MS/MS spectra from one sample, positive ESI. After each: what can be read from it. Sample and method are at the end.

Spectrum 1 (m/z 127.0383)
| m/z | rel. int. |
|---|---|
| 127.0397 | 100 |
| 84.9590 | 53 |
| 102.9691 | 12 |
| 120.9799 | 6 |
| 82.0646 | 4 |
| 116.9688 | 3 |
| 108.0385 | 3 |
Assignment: Likely inorganic or metal-containing ion. (p = 0.80). Observed at 74 s.

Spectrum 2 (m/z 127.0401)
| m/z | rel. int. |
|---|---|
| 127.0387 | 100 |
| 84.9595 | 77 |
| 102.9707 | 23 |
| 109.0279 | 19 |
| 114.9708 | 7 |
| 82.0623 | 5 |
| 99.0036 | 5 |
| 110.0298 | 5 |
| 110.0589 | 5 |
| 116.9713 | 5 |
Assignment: Tentative composition C6H7O3+. Observed at 37 s.

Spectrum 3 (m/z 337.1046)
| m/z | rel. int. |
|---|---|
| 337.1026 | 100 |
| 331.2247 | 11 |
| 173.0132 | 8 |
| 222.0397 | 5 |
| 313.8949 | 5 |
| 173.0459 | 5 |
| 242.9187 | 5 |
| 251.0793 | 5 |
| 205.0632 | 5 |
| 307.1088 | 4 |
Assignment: Mass differences fit C5H8O4 to 205.0632. Tentative composition C18H18NaO5+. Another ion of the same compound would help confirm this. Observed at 106 s.

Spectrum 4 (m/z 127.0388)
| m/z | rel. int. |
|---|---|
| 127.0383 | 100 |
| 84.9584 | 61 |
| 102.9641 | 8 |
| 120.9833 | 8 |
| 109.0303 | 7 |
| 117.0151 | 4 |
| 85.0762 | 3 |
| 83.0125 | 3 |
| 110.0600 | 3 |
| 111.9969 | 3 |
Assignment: Likely inorganic or metal-containing ion. (p = 0.80). Observed at 39 s.

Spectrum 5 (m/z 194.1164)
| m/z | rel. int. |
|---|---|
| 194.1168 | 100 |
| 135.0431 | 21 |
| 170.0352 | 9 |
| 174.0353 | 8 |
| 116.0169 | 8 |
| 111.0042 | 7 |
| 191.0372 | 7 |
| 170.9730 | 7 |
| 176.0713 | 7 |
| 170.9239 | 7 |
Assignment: Mass differences fit C3H9N to 135.0431. Tentative composition C11H16NO2+. A better scan would help confirm this. Observed at 115 s.

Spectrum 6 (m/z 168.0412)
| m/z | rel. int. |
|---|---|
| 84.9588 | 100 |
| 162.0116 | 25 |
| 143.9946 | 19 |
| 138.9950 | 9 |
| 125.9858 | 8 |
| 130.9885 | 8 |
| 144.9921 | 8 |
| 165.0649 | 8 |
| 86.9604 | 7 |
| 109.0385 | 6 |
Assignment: Tentative composition C9H7NNaO+. Another ion of the same compound would help confirm this. Much of the strong signal is not assigned to this ion. Observed at 40 s.

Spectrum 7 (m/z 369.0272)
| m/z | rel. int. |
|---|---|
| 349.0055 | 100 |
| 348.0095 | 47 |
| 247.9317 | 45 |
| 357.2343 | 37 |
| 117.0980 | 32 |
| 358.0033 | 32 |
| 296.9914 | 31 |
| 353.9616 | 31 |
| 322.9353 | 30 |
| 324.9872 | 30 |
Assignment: Formula: undetermined. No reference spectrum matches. Observed at 135 s.

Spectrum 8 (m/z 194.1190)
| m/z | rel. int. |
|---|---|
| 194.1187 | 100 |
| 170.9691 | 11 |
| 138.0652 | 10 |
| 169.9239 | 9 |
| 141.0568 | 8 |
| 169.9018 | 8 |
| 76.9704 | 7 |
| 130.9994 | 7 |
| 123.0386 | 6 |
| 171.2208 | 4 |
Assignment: Tentative composition C11H16NO2+. A better scan would help confirm this. Observed at 67 s.

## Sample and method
MS platform: impact
This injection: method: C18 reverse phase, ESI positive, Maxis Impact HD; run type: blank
Study: Malawi Legume Study
Accession: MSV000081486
